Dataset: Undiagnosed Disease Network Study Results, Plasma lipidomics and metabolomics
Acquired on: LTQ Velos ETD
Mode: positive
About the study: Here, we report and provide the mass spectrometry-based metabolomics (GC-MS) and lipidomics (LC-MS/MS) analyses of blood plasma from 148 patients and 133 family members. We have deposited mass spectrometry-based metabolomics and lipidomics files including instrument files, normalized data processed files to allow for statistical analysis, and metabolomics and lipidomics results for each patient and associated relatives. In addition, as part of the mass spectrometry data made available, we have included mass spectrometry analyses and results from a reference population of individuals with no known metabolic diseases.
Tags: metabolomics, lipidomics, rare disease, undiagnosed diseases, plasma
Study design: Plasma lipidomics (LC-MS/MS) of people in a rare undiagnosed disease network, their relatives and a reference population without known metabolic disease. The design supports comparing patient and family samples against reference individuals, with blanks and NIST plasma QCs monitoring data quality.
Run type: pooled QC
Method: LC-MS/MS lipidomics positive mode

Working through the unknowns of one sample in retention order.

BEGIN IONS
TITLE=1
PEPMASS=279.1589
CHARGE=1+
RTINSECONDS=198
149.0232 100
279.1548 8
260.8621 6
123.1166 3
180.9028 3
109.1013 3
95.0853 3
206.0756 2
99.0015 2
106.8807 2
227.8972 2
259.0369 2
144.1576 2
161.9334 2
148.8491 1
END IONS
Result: Tentatively Dibutyl phthalate, CCCCOC(=O)c1ccccc1C(=O)OCCCC or a related isomer (C16H22O4, [M+H]+). (p = 0.51).
Candidates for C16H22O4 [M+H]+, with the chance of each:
  Dibutyl phthalate, CCCCOC(=O)c1ccccc1C(=O)OCCCC 0.51
  Diisobutyl phthalate, CC(C)COC(=O)c1ccccc1C(=O)OCC(C)C 0.07
  MEHP, CCCCC(CC)COC(=O)c1ccccc1C(=O)O 0.05
  other 0.37
Peak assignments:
  149.0232 = C8H5O3+

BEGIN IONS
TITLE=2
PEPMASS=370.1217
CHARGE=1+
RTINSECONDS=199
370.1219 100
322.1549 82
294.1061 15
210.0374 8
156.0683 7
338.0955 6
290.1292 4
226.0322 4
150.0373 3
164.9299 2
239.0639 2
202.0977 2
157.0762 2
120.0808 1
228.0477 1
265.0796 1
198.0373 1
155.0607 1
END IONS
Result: Ranked ion formulas (unconfirmed): C16H21FN3O4S+ (96% of fragment height); C19H20N3O3S+ (96% of fragment height). The first would be C16H20FN3O4S as [M+H]+. Under C16H21FN3O4S+: assigned ions: 338.0955 C15H17FN3O3S+, 322.1549 C16H21FN3O3+, 294.1061 C14H17FN3OS+, 290.1292 C15H17FN3O2+.

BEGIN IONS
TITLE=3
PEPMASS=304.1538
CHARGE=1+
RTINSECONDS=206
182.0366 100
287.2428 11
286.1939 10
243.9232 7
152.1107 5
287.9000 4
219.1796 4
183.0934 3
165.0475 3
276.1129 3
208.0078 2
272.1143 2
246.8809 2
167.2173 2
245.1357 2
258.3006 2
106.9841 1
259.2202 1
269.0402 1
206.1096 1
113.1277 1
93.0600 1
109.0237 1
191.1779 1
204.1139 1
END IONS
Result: Ion formula C17H22NO4+; adduct and structure open. A better scan would help confirm this. Some main peaks are unassigned, so the spectrum may be mixed.

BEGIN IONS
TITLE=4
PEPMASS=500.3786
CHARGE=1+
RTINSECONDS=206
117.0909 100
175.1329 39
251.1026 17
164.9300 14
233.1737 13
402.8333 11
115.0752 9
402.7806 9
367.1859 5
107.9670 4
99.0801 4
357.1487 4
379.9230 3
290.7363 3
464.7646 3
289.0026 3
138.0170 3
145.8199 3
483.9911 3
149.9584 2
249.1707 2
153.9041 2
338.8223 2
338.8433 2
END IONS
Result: Likely PPG (8), CC(O)COC(C)COC(C)COC(C)COC(C)COC(C)COC(C)COC(C)CO (C24H50O9, [M+NH4]+). Class: Organooxygen compounds. A better scan would help confirm this. (p = 0.72).
Candidates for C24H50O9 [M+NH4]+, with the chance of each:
  PPG (8), CC(O)COC(C)COC(C)COC(C)COC(C)COC(C)COC(C)COC(C)CO 0.72
  OCCCOCCCOCCCOCCCOCCCOCCCOCCCOCCCO 0.04
  CC(O)COC(C)COC(C)COC(C)COCC(C)OCC(C)OCC(C)OCC(C)O 0.04
  other 0.20
Peak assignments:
  99.0801 = C6H11O+
  115.0752 = C6H11O2+
  117.0909 = C6H13O2+
  175.1329 = C9H19O3+
  233.1737 = C12H25O4+

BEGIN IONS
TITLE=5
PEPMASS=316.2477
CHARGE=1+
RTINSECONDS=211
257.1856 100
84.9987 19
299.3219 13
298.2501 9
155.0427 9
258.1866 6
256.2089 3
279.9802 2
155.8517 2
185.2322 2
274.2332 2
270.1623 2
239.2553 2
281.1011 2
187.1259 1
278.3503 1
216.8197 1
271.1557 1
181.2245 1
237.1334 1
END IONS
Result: Ion formula C17H34NO4+; adduct and structure open. A better scan would help confirm this. Some main peaks are unassigned, so the spectrum may be mixed.

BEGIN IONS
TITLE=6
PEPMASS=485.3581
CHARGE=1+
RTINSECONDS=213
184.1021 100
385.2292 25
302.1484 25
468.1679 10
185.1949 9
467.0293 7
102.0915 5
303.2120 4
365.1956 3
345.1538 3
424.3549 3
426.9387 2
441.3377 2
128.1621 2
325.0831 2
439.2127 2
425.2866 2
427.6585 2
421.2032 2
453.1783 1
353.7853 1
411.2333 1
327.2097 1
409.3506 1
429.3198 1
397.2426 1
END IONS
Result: Best ion formula, uncertain: C26H49N2O6+. A better scan would help confirm this. Some main peaks are unassigned, so the spectrum may be mixed.

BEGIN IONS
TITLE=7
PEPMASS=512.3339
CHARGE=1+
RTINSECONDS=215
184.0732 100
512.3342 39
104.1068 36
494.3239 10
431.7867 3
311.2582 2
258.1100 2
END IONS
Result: Tentatively the lipid LPC 16:0;O (C24H50NO8P, [M+H]+). (p = 0.99).
Peak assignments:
  104.1068 = C5H14NO+
  184.0732 = C5H15NO4P+
  494.3239 = C24H49NO7P+ (loss of H2O)
  512.3342 = C24H51NO8P+ (precursor)

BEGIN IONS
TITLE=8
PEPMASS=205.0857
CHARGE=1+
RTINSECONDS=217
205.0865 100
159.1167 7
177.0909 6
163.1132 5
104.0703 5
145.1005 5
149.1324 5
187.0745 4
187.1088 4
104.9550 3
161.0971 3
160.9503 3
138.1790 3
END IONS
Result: Best ion formula, uncertain: C12H13O3+. A better scan would help confirm this.

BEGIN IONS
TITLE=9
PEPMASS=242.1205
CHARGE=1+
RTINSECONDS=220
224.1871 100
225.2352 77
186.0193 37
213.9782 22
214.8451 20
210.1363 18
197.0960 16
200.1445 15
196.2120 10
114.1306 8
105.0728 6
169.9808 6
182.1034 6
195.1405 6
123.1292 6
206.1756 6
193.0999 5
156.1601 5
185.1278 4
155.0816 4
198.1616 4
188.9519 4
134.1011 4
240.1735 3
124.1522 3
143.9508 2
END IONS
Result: Best ion formula, uncertain: C12H20NO2S+. A better scan would help confirm this. Some main peaks are unassigned, so the spectrum may be mixed.

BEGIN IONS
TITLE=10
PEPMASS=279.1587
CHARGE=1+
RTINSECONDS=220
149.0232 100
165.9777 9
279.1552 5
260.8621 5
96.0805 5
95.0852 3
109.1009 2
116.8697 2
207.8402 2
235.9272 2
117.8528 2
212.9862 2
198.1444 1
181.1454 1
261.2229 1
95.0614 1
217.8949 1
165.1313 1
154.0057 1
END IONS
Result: Likely formula C16H22O4 ([M+H]+, ion C16H23O4+). Class: Benzene and substituted derivatives. A better scan would help confirm this. (p = 0.77).
Candidates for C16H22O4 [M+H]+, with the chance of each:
  Dibutyl phthalate, CCCCOC(=O)c1ccccc1C(=O)OCCCC 0.29
  Diisobutyl phthalate, CC(C)COC(=O)c1ccccc1C(=O)OCC(C)C 0.07
  Octyl hydrogen phthalate, CCCCCCCCOC(=O)c1ccccc1C(=O)O 0.05
  other 0.59
Peak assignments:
  149.0232 = C8H5O3+

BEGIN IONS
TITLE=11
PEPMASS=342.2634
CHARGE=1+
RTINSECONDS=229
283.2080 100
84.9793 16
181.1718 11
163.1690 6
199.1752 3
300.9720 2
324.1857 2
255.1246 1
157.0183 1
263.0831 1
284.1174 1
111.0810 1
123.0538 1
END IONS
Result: Best ion formula, uncertain: C19H36NO4+. A better scan would help confirm this. Some main peaks are unassigned, so the spectrum may be mixed.

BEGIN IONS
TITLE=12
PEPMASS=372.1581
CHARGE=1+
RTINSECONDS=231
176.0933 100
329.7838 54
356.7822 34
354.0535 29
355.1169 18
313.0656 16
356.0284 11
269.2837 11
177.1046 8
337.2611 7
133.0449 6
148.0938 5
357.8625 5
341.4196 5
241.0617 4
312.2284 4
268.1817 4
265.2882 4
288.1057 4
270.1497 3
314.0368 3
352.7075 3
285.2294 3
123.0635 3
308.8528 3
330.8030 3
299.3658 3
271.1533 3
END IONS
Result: Ion formula C19H23ClN5O+; adduct and structure open. A better scan would help confirm this.

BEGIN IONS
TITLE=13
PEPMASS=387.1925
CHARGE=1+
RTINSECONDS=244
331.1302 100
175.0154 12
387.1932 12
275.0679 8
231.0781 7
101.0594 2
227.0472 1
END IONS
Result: Losses from the precursor: C4H8 to 331.1302. Ranked ion formulas (unconfirmed): C19H32O6P+ (100% of fragment height). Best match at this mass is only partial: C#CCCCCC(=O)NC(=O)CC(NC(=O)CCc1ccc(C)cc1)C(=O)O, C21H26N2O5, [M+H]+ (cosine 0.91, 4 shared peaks).

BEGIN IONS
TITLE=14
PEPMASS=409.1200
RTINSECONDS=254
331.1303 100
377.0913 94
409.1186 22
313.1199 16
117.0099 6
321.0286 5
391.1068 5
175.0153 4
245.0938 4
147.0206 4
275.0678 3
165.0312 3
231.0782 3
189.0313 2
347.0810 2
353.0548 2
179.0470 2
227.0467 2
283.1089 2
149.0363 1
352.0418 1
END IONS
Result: Likely metal adduct ion. (p = 0.80)

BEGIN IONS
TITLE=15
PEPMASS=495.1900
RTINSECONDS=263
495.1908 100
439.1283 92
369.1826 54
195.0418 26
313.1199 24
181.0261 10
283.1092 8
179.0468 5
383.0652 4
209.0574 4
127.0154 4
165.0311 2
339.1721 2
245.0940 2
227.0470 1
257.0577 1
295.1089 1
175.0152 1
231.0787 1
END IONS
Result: Losses from the precursor: C4H8 to 439.1283. Ranked ion formulas (unconfirmed): C21H37O9P2+ (100% of fragment height). The first would be C21H36O9P2 as [M+H]+. Under C21H37O9P2+: main product ions: 439.1283 C17H29O9P2+, 383.0652 C13H21O9P2+, 369.1826 C19H30O5P+, 313.1199 C15H22O5P+, 283.1092 C14H20O4P+, 209.0574 C7H14O5P+, 195.0418 C6H12O5P+, 181.0261 C5H10O5P+, 179.0468 C6H12O4P+, 127.0154 C2H8O4P+.

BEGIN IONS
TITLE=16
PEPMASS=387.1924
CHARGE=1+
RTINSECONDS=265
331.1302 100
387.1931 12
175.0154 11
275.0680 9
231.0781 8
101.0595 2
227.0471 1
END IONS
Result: Losses from the precursor: C4H8 to 331.1302. Ranked ion formulas (unconfirmed): C19H32O6P+ (100% of fragment height); C24H28NaO3+ (100% of fragment height). The first would be C19H31O6P as [M+H]+. Under C19H32O6P+: assigned ions: 331.1302 C15H24O6P+, 275.0680 C11H16O6P+, 231.0781 C10H16O4P+, 175.0154 C6H8O4P+. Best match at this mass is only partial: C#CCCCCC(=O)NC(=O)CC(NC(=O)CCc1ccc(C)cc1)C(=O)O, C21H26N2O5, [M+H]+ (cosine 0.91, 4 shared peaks).

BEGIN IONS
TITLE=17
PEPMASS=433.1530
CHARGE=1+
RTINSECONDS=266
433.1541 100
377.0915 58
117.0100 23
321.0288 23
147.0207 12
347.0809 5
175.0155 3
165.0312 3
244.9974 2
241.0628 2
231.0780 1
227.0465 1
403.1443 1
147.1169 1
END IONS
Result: Best ion formula, uncertain: C19H31O7P2+. (p = 0.54).
Candidates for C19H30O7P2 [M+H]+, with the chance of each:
  CC(C)(C)c1ccc(OP2(=O)OCC3(COP(=O)(O)C3)CO2)c(C(C)(C)C)c1 (in silico) 0.16
  other 0.84
Peak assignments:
  147.0207 = C5H8O3P+
  165.0312 = C5H10O4P+
  175.0155 = C6H8O4P+
  244.9974 = C5H11O7P2+
  321.0288 = C11H15O7P2+
  347.0809 = C14H21O6P2+ (loss of C5H10O)
  377.0915 = C15H23O7P2+ (loss of C4H8)
  433.1541 = C19H31O7P2+ (precursor)

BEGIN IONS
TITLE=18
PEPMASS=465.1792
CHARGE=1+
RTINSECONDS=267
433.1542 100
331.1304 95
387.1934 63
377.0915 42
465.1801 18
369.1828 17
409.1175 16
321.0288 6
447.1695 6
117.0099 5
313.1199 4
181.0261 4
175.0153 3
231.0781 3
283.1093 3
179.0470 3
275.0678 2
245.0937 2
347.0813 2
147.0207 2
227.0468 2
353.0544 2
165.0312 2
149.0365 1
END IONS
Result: Losses from the precursor: CH4O to 433.1542, C4H8 to 409.1175. Ranked ion formulas (unconfirmed): C20H35O8P2+ (100% of fragment height). The first would be C20H34O8P2 as [M+H]+. Under C20H35O8P2+: main product ions: 447.1695 C20H33O7P2+, 433.1542 C19H31O7P2+, 409.1175 C16H27O8P2+, 377.0915 C15H23O7P2+, 369.1828 C19H30O5P+, 321.0288 C11H15O7P2+, 313.1199 C15H22O5P+, 181.0261 C5H10O5P+.

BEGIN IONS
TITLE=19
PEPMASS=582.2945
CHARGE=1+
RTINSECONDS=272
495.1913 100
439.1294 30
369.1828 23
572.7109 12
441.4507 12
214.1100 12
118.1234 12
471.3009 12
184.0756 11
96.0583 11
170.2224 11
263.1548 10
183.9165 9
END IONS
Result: Ranked ion formulas (unconfirmed): C35H40N3O5+ (63% of fragment height).
